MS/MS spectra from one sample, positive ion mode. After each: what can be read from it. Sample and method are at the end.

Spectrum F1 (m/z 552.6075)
up to 20%: 297.3338 / 534.5971 [C37H76N+ loss of H2O] / 95.0855 [C7H11+] / 81.0700 [C6H9+] / 281.2832 [C19H37O+] / 300.3246 [C19H42NO+] / 535.5998 / 109.1012 [C8H13+] / 83.0856 [C6H11+] / 97.1012 [C7H13+] / 123.1167 [C9H15+] / 121.1010 / 135.1165 | over 20%: 552.6074 [C37H78NO+ (precursor)] / 296.3304 [C20H42N+]
Annotation: Best ion formula, uncertain: C37H78NO+. Confidence 0.80. It comes off at 554 s.
Possible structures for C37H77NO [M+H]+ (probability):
- CCCCCCCCCCCCCCCCCCC(CCCCCCCCCCCCCCCCCC)NO, p=14%
- other, p=86%

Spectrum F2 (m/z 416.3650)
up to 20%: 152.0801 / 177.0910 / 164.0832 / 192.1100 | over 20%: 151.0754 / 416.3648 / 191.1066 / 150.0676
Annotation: Ranked ion formulas (unconfirmed): C24H51NO2P+ 0.15. It comes off at 555 s.

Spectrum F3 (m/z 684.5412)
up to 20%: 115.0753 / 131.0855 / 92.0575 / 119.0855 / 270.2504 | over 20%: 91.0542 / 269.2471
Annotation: Fragments with one fitting formula: 131.0855 C10H11+, 119.0855 C9H11+, 91.0542 C7H7+. It comes off at 557 s.

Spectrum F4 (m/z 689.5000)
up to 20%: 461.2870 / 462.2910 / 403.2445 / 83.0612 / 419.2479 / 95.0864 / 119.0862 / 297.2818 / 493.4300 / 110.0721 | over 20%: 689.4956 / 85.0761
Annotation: Fragments with one fitting formula: 119.0862 C9H11+, 95.0864 C7H11+, 85.0761 C4H9N2+, 83.0612 C4H7N2+. It comes off at 557 s.

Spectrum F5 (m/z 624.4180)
up to 20%: 440.2066 / 327.0777 [C18H16O4P+] / 384.1449 / 313.2725 / 81.0700 [C6H9+] | over 20%: 495.2657 [C30H40O4P+ loss of C8H19N] / 551.3282 [C34H48O4P+ loss of C4H11N] / 439.2031 [C26H32O4P+ loss of C12H27N] / 496.2689 / 607.3909 [C38H56O4P+ loss of NH3] / 383.1406 [C22H24O4P+] / 552.3318 / 608.3941
Annotation: Best ion formula, uncertain: C38H59NO4P+. Confidence 0.64. It comes off at 560 s.
Possible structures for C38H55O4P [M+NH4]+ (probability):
- CC(C)(C)c1ccc(OP(=O)(Oc2ccc(C(C)(C)C)cc2C(C)(C)C)Oc2ccc(C(C)(C)C)cc2C(C)(C)C)cc1 (in silico), p=17%
- other, p=83%

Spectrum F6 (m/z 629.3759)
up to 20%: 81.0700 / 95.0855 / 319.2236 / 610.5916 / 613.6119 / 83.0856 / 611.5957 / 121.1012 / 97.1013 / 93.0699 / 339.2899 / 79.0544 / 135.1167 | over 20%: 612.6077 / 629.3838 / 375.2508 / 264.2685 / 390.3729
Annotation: Fragments with one fitting formula: 135.1167 C10H15+, 121.1012 C9H13+, 97.1013 C7H13+, 95.0855 C7H11+, 93.0699 C7H9+, 83.0856 C6H11+, 81.0700 C6H9+, 79.0544 C6H7+. It comes off at 560 s.

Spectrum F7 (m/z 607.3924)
up to 20%: 440.2070 / 384.1439 / 607.3985 [C38H56O4P+ (precursor)] / 282.2792 / 328.0808 / 236.0597 / 95.0864 [C7H11+] | over 20%: 495.2658 [C30H40O4P+ loss of C8H16] / 439.2033 [C26H32O4P+ loss of C12H24] / 551.3281 [C34H48O4P+ loss of C4H8] / 383.1407 [C22H24O4P+] / 496.2690 / 327.0774 [C18H16O4P+] / 552.3315
Annotation: Likely formula C38H55O4P ([M+H]+, ion C38H56O4P+). Likely class: Organic phosphoric acids and derivatives. Confidence 0.84. It comes off at 561 s.
Possible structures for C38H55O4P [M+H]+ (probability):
- CC(C)(C)c1ccc(OP(=O)(Oc2ccc(C(C)(C)C)cc2C(C)(C)C)Oc2ccc(C(C)(C)C)cc2C(C)(C)C)cc1 (in silico), p=20%
- other, p=80%

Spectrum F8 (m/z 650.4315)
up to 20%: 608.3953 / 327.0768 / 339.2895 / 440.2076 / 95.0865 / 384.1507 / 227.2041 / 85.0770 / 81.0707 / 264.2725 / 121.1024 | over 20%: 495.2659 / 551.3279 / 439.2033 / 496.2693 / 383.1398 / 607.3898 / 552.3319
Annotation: Fragments with one fitting formula: 95.0865 C7H11+, 85.0770 C4H9N2+, 81.0707 C6H9+. It comes off at 561 s.

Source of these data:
The study covers: Homo sapiens, Propionibacterium acnes
Acquired on: Q Exactive
Preparation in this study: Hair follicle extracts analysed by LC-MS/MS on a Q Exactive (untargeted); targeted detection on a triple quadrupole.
Title: hair follicles propimycin detection
